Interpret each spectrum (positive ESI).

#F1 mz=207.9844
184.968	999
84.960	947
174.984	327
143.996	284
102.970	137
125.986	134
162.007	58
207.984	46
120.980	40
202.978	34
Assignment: Likely inorganic or metal-containing ion. Confidence 0.80. It comes off at 0.4 min.

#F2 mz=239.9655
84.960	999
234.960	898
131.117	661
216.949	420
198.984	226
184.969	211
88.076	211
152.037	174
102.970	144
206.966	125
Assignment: Likely calcium adduct ion: CaC10H4N2OS+. Confidence 0.56. It comes off at 0.4 min.

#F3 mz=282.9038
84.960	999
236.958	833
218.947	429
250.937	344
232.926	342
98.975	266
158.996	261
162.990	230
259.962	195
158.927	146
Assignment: Likely inorganic or metal-containing ion. Confidence 0.80. It comes off at 0.4 min.

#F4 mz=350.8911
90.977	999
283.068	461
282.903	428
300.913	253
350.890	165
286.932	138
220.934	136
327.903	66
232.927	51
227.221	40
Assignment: Likely inorganic or metal-containing ion. Confidence 0.80. It comes off at 0.4 min.

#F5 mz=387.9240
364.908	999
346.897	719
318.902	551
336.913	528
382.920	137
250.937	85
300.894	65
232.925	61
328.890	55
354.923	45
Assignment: Likely inorganic or metal-containing ion. Confidence 0.80. It comes off at 0.4 min.

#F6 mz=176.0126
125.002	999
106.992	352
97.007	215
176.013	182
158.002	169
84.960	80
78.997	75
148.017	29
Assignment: Likely calcium adduct ion: CaC6H6N3O+. This scan alone may not settle the call. Confidence 0.81. It comes off at 0.4 min.

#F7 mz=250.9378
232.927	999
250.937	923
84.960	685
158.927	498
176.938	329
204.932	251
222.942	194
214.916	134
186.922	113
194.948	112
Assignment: Likely inorganic or metal-containing ion. Confidence 0.80. It comes off at 0.4 min.

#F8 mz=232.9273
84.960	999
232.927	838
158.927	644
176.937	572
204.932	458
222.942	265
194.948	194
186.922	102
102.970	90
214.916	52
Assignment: Likely inorganic or metal-containing ion. Confidence 0.80. It comes off at 0.4 min.

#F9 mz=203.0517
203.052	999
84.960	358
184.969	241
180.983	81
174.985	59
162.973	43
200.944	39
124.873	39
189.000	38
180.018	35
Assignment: Likely iron adduct ion: FeC11H15+. This scan alone may not settle the call. Confidence 0.89. It comes off at 0.4 min.

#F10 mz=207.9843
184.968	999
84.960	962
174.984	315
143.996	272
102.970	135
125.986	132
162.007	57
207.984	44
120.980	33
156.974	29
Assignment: Likely inorganic or metal-containing ion. Confidence 0.80. It comes off at 0.4 min.

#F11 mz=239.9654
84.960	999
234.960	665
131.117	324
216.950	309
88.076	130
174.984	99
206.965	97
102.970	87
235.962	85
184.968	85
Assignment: Likely inorganic or metal-containing ion. Confidence 0.80. It comes off at 0.5 min.

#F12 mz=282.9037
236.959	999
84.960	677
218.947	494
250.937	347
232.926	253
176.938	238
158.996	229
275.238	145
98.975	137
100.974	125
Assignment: Likely inorganic or metal-containing ion. Confidence 0.80. It comes off at 0.5 min.

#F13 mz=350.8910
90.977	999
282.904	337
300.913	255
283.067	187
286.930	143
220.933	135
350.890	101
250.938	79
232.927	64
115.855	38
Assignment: Likely inorganic or metal-containing ion. Confidence 0.80. It comes off at 0.5 min.

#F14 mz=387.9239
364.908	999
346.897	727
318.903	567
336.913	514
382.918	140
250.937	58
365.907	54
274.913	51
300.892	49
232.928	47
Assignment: Likely inorganic or metal-containing ion. Confidence 0.80. It comes off at 0.5 min.

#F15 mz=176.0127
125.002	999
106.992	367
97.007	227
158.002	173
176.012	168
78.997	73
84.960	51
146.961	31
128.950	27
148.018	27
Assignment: Likely calcium adduct ion: CaC6H6N3O+. This scan alone may not settle the call. Confidence 0.81. It comes off at 0.5 min.

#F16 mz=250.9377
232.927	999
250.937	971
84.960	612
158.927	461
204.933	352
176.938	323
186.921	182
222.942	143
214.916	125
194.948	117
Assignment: Likely inorganic or metal-containing ion. Confidence 0.80. It comes off at 0.5 min.

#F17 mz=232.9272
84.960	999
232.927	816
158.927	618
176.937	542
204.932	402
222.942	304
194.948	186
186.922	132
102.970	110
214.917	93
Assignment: Likely inorganic or metal-containing ion. Confidence 0.80. It comes off at 0.5 min.

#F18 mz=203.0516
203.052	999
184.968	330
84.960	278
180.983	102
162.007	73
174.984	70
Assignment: Likely metal adduct ion. Confidence 0.53. It comes off at 0.5 min.

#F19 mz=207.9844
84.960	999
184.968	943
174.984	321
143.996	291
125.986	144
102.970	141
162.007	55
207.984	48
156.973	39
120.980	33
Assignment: Likely inorganic or metal-containing ion. Confidence 0.80. It comes off at 0.5 min.

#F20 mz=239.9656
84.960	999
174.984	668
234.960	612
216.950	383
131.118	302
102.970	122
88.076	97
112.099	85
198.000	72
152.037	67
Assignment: Likely inorganic or metal-containing ion. Confidence 0.80. It comes off at 0.5 min.

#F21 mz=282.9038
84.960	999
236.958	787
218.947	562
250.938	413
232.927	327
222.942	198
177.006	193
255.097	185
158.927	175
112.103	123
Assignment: Likely inorganic or metal-containing ion. Confidence 0.80. It comes off at 0.5 min.

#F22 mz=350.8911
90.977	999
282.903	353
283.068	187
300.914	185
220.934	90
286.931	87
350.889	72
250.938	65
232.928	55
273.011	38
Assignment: Likely inorganic or metal-containing ion. Confidence 0.80. It comes off at 0.5 min.

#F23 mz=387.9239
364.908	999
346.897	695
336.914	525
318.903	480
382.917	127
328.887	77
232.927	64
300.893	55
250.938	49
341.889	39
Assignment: Likely inorganic or metal-containing ion. Confidence 0.80. It comes off at 0.5 min.

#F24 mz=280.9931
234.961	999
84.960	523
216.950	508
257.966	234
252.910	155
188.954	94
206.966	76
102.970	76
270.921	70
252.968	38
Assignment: Likely inorganic or metal-containing ion. Confidence 0.80. It comes off at 0.5 min.

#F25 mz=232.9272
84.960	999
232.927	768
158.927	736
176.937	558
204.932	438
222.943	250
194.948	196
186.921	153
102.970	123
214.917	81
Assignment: Likely inorganic or metal-containing ion. Confidence 0.80. It comes off at 0.5 min.

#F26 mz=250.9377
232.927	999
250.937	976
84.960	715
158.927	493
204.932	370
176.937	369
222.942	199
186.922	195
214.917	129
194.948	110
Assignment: Likely inorganic or metal-containing ion. Confidence 0.80. It comes off at 0.5 min.

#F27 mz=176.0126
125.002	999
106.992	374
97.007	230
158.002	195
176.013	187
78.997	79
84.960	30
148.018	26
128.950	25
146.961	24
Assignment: Likely calcium adduct ion: CaC6H6N3O+. This scan alone may not settle the call. Confidence 0.80. It comes off at 0.5 min.

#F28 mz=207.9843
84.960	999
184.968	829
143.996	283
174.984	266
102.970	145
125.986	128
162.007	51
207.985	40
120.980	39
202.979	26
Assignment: Likely inorganic or metal-containing ion. Confidence 0.80. It comes off at 0.5 min.

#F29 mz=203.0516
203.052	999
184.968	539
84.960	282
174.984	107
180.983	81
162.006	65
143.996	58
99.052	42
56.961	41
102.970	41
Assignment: Likely metal adduct ion. Confidence 0.53. It comes off at 0.5 min.

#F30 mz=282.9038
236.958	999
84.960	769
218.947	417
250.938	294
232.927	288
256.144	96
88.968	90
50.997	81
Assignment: Likely inorganic or metal-containing ion. Confidence 0.80. It comes off at 0.5 min.

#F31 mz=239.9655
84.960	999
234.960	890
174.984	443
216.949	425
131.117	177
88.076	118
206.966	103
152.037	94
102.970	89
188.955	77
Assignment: Likely inorganic or metal-containing ion. Confidence 0.80. It comes off at 0.5 min.

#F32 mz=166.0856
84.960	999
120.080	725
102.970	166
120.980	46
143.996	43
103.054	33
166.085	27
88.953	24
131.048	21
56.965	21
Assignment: Ion formula probably C9H12NO2+. This scan alone may not settle the call. Much of the strong signal is not assigned to this ion. It comes off at 0.5 min.

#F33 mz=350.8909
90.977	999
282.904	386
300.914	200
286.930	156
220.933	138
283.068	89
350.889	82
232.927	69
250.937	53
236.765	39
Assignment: Likely inorganic or metal-containing ion. Confidence 0.80. It comes off at 0.6 min.

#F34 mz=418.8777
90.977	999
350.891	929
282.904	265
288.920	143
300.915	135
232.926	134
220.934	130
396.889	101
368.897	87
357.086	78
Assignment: Likely inorganic or metal-containing ion. Confidence 0.80. It comes off at 0.6 min.

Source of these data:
Source: Homo sapiens
Material: cancer cell extract
Treatment: parthenolide
Method: positive mode LC-MS, Q Exactive
Project: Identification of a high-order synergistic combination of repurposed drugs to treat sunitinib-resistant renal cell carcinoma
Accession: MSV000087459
